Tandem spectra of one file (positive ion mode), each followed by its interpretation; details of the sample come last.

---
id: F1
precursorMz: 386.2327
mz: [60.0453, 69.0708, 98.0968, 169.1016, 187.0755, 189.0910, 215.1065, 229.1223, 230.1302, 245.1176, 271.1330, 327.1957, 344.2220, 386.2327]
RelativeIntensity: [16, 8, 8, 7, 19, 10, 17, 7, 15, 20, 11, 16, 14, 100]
Ion formula probably C23H32NO4+. CE 27.5.
Fragment ions: 60.0453: C2H6NO+ | 69.0708: C5H9+ | 98.0968: C6H12N+ | 169.1016: C13H13+ | 187.0755: C12H11O2+ | 189.0910: C12H13O2+ | 215.1065: C14H15O2+ | 229.1223: C15H17O2+ | 230.1302: C15H18O2+• | 245.1176: C15H17O3+ | 271.1330: C17H19O3+ | 327.1957: C21H27O3+ (C2H5NO lost) | 386.2327: precursor

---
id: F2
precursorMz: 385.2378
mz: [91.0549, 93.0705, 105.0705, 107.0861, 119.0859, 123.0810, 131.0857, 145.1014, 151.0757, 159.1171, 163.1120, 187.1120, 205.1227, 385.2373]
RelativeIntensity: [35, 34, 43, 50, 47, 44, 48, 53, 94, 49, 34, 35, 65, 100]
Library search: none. No confident formula. Low-mass fragments fit 163.1120 C11H15O+, 159.1171 C12H15+, 145.1014 C11H13+, 131.0857 C10H11+, 123.0810 C8H11O+, 119.0859 C9H11+, 107.0861 C8H11+, 105.0705 C8H9+, 93.0705 C7H9+, 91.0549 C7H7+. CE 27.5.

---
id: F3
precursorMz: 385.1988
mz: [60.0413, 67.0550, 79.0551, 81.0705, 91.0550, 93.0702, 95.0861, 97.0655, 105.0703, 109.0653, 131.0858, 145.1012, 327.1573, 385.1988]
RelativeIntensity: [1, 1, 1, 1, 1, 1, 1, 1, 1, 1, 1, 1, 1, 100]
Ion formula probably C21H30NaO5+. CE 27.5.
Fragment ions: 67.0550: C5H7+ | 79.0551: C6H7+ | 81.0705: C6H9+ | 91.0550: C7H7+ | 93.0702: C7H9+ | 95.0861: C7H11+ | 97.0655: C6H9O+ | 105.0703: C8H9+ | 109.0653: C7H9O+ | 131.0858: C10H11+ | 145.1012: C11H13+ | 327.1573: C18H24NaO4+ (C3H6O lost) | 385.1988: precursor

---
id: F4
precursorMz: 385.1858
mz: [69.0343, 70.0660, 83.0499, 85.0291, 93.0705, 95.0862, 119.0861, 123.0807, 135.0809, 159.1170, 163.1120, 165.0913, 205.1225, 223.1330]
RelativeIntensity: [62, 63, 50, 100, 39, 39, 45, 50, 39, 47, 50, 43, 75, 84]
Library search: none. No confident formula. Neutral losses: C6H10O5 to 223.1330, C6H12O6 to 205.1225. Low-mass fragments fit 163.1120 C11H15O+, 159.1170 C12H15+, 135.0809 C9H11O+, 123.0807 C8H11O+, 119.0861 C9H11+, 95.0862 C7H11+, 93.0705 C7H9+, 85.0291 C4H5O2+, 83.0499 C5H7O+. CE 27.5.

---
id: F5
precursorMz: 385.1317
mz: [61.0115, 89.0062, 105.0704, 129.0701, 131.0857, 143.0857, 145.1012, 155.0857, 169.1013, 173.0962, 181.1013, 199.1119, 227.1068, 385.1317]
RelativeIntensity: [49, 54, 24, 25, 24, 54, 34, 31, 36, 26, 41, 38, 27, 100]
C18H25O7S+; most likely C18H24O7S as [M+H]+. No structure assigned. CE 27.5.
Fragment ions: 61.0115: C2H5S+ | 89.0062: C3H5OS+ | 105.0704: C8H9+ | 129.0701: C10H9+ | 131.0857: C10H11+ | 143.0857: C11H11+ | 145.1012: C11H13+ | 155.0857: C12H11+ | 169.1013: C13H13+ | 173.0962: C12H13O+ | 181.1013: C14H13+ | 199.1119: C14H15O+ | 227.1068: C15H15O2+ | 385.1317: precursor

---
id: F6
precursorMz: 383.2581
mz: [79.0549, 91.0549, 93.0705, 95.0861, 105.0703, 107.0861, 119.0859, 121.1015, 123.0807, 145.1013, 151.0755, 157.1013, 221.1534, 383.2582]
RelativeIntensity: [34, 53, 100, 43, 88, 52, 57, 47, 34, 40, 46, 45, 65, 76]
C25H35O3+; most likely C25H34O3 as [M+H]+. No structure assigned. Class: Prenol lipids. CE 27.5.
Ranked candidates for C25H34O3 [M+H]+: 5,6-epoxy-3-hydroxy-5,6-dihydro-12'-apo-beta-caroten-12'-al, CC(C=O)=CC=CC=C(C)C=CC=C(C)C=CC12OC1(C)CC(O)CC2(C)C 0.25 | CC(C=O)=CC=CC=C(C)C=CC=C(C)C=C=C1C(C)(C)CC(O)CC1(C)O 0.04 | CC(C=CC=C(C)C=CC1=C(C)C(=O)C(O)CC1(C)C)=CC=CC=C(C)CO (in silico) 0.03 | none of these 0.68
Fragment ions: 79.0549: C6H7+ | 91.0549: C7H7+ | 93.0705: C7H9+ | 95.0861: C7H11+ | 105.0703: C8H9+ | 107.0861: C8H11+ | 119.0859: C9H11+ | 121.1015: C9H13+ | 123.0807: C8H11O+ | 145.1013: C11H13+ | 151.0755: C9H11O2+ | 157.1013: C12H13+ | 221.1534: C14H21O2+ | 383.2582: precursor

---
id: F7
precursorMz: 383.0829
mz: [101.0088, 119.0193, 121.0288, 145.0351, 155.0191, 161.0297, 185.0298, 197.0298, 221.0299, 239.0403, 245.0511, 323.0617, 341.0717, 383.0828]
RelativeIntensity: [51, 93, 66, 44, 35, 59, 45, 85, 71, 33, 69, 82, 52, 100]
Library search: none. No confident formula. Neutral losses: C2H4O2 to 323.0617, C6H10O5 to 221.0299. CE 27.5.

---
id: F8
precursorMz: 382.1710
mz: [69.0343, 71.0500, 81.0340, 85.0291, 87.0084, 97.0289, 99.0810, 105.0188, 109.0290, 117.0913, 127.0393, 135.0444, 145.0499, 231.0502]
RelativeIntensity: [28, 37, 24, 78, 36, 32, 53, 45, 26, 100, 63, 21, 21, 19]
C15H28NO10+; most likely C15H24O10 as [M+NH4]+. No structure assigned. CE 27.5.
Ranked candidates for C15H24O10 [M+NH4]+: CCCCCC(=O)OC1OC(COC(=O)CC(=O)O)C(O)C(O)C1O (in silico) 0.20 | none of these 0.80
Fragment ions: 69.0343: C4H5O+ | 71.0500: C4H7O+ | 81.0340: C5H5O+ | 85.0291: C4H5O2+ | 87.0084: C3H3O3+ | 97.0289: C5H5O2+ | 99.0810: C6H11O+ | 105.0188: C3H5O4+ | 109.0290: C6H5O2+ | 117.0913: C6H13O2+ | 127.0393: C6H7O3+ | 135.0444: C8H7O2+ | 145.0499: C6H9O4+

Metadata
Organism listed for the study: Helianthus annuus
Acquired on: Q Exactive
Project: Reference metabolome of Helianthus annuus, several tissues, redundant spectra removed
